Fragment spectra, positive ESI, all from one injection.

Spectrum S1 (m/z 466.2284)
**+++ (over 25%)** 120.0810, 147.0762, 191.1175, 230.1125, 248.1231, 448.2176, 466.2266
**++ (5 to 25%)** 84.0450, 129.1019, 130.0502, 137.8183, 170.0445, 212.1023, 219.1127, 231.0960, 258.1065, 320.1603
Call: By mass alone: 147.0762 C5H11N2O3+, 130.0502 C5H8NO3+, 120.0810 C8H10N+, 84.0450 C4H6NO+. Often a marker: 120.0810 (phenylalanine immonium); isomers are possible. Formula: undetermined. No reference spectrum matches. Eluted at 1.6 min.

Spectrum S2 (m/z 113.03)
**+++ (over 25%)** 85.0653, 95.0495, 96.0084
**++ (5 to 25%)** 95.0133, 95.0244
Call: Formula: undetermined. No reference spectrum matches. Eluted at 1.7 min.

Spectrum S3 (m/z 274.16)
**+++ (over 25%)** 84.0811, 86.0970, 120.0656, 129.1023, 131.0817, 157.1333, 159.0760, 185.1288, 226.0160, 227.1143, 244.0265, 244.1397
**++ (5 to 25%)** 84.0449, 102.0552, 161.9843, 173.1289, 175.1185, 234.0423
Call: By mass alone: 173.1289 C8H17N2O2+, 131.0817 C5H11N2O2+, 129.1023 C6H13N2O+, 102.0552 C4H8NO2+, 86.0970 C5H12N+, 84.0811 C5H10N+, 84.0449 C4H6NO+. Often a marker: 86.0970 (leucine or isoleucine immonium), 84.0811 (lysine or pipecolate immonium), 84.0449 (glutamate or glutamine fragment); isomers are possible. Formula: undetermined. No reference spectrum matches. Eluted at 1.2 min.

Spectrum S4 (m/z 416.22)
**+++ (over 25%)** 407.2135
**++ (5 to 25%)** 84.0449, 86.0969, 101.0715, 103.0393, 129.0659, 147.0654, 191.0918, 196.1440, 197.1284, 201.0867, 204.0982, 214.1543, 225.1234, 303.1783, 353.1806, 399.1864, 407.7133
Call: By mass alone: 147.0654 C6H11O4+, 129.0659 C5H9N2O2+, 103.0393 C4H7O3+, 101.0715 C4H9N2O+, 86.0969 C5H12N+, 84.0449 C4H6NO+. Often a marker: 84.0449 (glutamate or glutamine fragment); isomers are possible. Formula: undetermined. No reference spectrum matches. Eluted at 1.2 min.

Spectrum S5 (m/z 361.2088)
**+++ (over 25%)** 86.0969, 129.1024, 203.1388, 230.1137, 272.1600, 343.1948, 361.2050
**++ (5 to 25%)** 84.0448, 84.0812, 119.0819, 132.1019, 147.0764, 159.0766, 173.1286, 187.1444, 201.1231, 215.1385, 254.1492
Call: By mass alone: 173.1286 C8H17N2O2+, 159.0766 C6H11N2O3+, 147.0764 C5H11N2O3+, 132.1019 C6H14NO2+, 129.1024 C6H13N2O+, 119.0819 C4H11N2O2+, 86.0969 C5H12N+, 84.0812 C5H10N+, 84.0448 C4H6NO+. Often a marker: 86.0969 (leucine or isoleucine immonium), 84.0812 (lysine or pipecolate immonium), 84.0448 (glutamate or glutamine fragment); isomers are possible. Formula: undetermined. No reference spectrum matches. Eluted at 1.5 min.

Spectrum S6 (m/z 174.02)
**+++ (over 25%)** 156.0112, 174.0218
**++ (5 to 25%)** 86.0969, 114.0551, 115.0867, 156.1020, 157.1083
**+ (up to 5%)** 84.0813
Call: Formula: undetermined. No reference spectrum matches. Eluted at 1.4 min.

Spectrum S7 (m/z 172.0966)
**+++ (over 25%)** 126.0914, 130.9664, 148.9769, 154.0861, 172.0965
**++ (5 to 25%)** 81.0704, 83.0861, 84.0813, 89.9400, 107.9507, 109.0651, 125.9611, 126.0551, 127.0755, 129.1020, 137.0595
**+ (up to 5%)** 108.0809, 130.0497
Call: By mass alone: 154.0861 C8H12NO2+, 127.0755 C7H11O2+, 126.0914 C7H12NO+, 126.0551 C6H8NO2+, 109.0651 C7H9O+, 84.0813 C5H10N+, 83.0861 C6H11+, 81.0704 C6H9+. Formula: undetermined. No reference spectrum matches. Eluted at 1.3 min.

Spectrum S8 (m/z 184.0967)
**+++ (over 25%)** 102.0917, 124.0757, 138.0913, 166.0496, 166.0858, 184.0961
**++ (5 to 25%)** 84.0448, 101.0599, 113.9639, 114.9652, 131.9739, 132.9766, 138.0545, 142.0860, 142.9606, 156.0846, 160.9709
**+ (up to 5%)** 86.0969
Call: By mass alone: 138.0913 C8H12NO+, 124.0757 C7H10NO+, 102.0917 C5H12NO+, 101.0599 C5H9O2+, 86.0969 C5H12N+, 84.0448 C4H6NO+. Often a marker: 84.0448 (glutamate or glutamine fragment); isomers are possible. Formula: undetermined. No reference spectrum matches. Eluted at 1.2 min.

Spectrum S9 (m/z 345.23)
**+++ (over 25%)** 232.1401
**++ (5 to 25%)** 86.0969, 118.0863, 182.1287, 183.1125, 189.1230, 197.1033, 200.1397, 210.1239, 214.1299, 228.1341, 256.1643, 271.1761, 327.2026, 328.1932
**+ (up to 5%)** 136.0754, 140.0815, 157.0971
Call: By mass alone: 118.0863 C5H12NO2+, 86.0969 C5H12N+. Formula: undetermined. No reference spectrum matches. Eluted at 1.4 min.

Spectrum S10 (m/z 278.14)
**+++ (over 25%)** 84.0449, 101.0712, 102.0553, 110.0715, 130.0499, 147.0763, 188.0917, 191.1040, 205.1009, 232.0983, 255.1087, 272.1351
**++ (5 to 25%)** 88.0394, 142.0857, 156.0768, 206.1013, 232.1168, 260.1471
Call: By mass alone: 130.0499 C5H8NO3+, 102.0553 C4H8NO2+, 101.0712 C4H9N2O+, 88.0394 C3H6NO2+, 84.0449 C4H6NO+. Often a marker: 84.0449 (glutamate or glutamine fragment); isomers are possible. Formula: undetermined. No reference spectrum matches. Eluted at 1.1 min.

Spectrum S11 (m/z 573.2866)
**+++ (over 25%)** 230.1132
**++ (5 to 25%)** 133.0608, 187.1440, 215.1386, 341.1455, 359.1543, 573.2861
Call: Formula: undetermined. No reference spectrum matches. Eluted at 1.5 min.

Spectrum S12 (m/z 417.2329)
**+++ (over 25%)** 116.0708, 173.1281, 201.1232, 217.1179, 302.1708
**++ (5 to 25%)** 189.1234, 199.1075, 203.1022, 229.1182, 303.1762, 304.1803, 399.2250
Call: By mass alone: 116.0708 C5H10NO2+. Formula: undetermined. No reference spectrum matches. Eluted at 1.6 min.

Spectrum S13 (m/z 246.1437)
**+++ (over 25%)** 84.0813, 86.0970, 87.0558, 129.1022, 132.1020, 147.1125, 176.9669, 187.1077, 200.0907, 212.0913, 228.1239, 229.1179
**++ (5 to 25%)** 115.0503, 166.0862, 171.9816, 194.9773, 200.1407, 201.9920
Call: By mass alone: 147.1125 C6H15N2O2+, 132.1020 C6H14NO2+, 129.1022 C6H13N2O+, 115.0503 C4H7N2O2+, 87.0558 C3H7N2O+, 86.0970 C5H12N+, 84.0813 C5H10N+. Often a marker: 86.0970 (leucine or isoleucine immonium), 84.0813 (lysine or pipecolate immonium); isomers are possible. Formula: undetermined. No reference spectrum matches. Eluted at 1.5 min.

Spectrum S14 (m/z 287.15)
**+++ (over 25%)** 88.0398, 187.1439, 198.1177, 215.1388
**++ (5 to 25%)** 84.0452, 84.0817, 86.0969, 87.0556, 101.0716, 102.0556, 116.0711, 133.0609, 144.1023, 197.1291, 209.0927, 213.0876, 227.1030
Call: By mass alone: 144.1023 C7H14NO2+, 116.0711 C5H10NO2+, 102.0556 C4H8NO2+, 101.0716 C4H9N2O+, 88.0398 C3H6NO2+, 87.0556 C3H7N2O+, 86.0969 C5H12N+. Often a marker: 86.0969 (leucine or isoleucine immonium); isomers are possible. Formula: undetermined. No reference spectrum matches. Eluted at 1.6 min.

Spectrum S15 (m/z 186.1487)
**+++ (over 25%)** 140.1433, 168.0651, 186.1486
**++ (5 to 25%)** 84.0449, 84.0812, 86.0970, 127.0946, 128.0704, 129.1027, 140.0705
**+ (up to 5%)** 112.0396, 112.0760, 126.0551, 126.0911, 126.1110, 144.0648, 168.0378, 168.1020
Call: By mass alone: 140.1433 C9H18N+, 129.1027 C6H13N2O+, 128.0704 C6H10NO2+, 126.0911 C7H12NO+, 112.0760 C6H10NO+, 86.0970 C5H12N+, 84.0812 C5H10N+, 84.0449 C4H6NO+. Often a marker: 86.0970 (leucine or isoleucine immonium), 84.0812 (lysine or pipecolate immonium), 84.0449 (glutamate or glutamine fragment); isomers are possible. Formula: undetermined. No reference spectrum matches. Eluted at 1.5 min.

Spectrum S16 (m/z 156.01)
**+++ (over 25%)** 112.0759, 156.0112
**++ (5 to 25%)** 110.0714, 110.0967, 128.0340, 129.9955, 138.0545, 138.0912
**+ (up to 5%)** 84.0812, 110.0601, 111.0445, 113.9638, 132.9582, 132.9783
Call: Formula: undetermined. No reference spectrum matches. Eluted at 1.5 min.

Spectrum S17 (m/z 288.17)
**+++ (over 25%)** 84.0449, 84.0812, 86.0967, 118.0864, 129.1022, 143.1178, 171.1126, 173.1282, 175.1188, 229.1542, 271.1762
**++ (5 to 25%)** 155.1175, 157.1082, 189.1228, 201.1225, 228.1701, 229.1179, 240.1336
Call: By mass alone: 143.1178 C7H15N2O+, 129.1022 C6H13N2O+, 118.0864 C5H12NO2+, 86.0967 C5H12N+, 84.0812 C5H10N+, 84.0449 C4H6NO+. Often a marker: 86.0967 (leucine or isoleucine immonium), 84.0812 (lysine or pipecolate immonium), 84.0449 (glutamate or glutamine fragment); isomers are possible. Formula: undetermined. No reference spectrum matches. Eluted at 1.7 min.

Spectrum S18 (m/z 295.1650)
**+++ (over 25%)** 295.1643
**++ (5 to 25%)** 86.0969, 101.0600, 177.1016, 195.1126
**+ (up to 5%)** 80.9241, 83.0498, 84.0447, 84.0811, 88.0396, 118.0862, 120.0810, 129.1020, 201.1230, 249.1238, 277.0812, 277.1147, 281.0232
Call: By mass alone: 120.0810 C8H10N+, 118.0862 C5H12NO2+, 101.0600 C5H9O2+, 88.0396 C3H6NO2+, 86.0969 C5H12N+, 84.0811 C5H10N+, 84.0447 C4H6NO+, 83.0498 C5H7O+. Often a marker: 86.0969 (leucine or isoleucine immonium), 84.0811 (lysine or pipecolate immonium), 84.0447 (glutamate or glutamine fragment); isomers are possible. Formula: undetermined. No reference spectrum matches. Eluted at 1.5 min.

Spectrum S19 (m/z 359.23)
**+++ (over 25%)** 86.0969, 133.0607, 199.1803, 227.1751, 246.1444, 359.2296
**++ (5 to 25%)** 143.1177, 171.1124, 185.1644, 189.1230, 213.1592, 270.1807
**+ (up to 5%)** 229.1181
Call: By mass alone: 143.1177 C7H15N2O+, 86.0969 C5H12N+. Often a marker: 86.0969 (leucine or isoleucine immonium); isomers are possible. Formula: undetermined. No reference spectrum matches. Eluted at 1.6 min.

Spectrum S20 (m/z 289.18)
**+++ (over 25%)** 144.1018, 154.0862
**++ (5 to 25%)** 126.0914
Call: By mass alone: 126.0914 C7H12NO+. Formula: undetermined. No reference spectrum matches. Eluted at 1.1 min.

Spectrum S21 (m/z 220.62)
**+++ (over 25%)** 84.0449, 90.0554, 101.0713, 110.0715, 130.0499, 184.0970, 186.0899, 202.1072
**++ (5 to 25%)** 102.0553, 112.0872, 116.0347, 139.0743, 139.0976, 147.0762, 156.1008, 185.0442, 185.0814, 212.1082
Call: Formula: undetermined. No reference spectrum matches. Eluted at 1.5 min.

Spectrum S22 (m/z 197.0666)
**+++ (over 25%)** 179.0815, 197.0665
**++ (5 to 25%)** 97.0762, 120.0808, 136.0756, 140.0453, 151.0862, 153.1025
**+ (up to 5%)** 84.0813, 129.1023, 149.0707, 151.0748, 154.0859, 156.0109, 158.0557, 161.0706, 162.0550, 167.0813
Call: By mass alone: 140.0453 C5H6N3O2+, 136.0756 C8H10NO+, 120.0808 C8H10N+, 97.0762 C5H9N2+. Often a marker: 136.0756 (tyrosine immonium), 120.0808 (phenylalanine immonium); isomers are possible. Formula: undetermined. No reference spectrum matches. Eluted at 1.5 min.

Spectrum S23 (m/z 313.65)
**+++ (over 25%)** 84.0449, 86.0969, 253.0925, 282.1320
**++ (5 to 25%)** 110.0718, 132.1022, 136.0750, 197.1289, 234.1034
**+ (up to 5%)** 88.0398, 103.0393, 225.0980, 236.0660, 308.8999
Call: By mass alone: 86.0969 C5H12N+, 84.0449 C4H6NO+. Often a marker: 86.0969 (leucine or isoleucine immonium), 84.0449 (glutamate or glutamine fragment); isomers are possible. Formula: undetermined. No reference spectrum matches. Eluted at 1.6 min.

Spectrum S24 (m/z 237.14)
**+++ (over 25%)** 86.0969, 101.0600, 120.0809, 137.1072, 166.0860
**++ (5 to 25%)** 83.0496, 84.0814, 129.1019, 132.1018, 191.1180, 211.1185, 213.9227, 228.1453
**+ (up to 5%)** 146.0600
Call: By mass alone: 137.1072 C8H13N2+, 86.0969 C5H12N+, 84.0814 C5H10N+. Often a marker: 86.0969 (leucine or isoleucine immonium); isomers are possible. Formula: undetermined. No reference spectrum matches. Eluted at 1.7 min.

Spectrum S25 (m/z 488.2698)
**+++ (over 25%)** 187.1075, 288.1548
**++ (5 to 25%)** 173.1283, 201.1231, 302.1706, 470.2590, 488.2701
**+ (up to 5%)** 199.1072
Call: By mass alone: 173.1283 C8H17N2O2+. Formula: undetermined. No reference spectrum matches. Eluted at 1.3 min.

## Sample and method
Species: Homo sapiens
Instrument: Q Exactive
Method: Q Exactive
Material: feces
Study: AMG SeedGrant
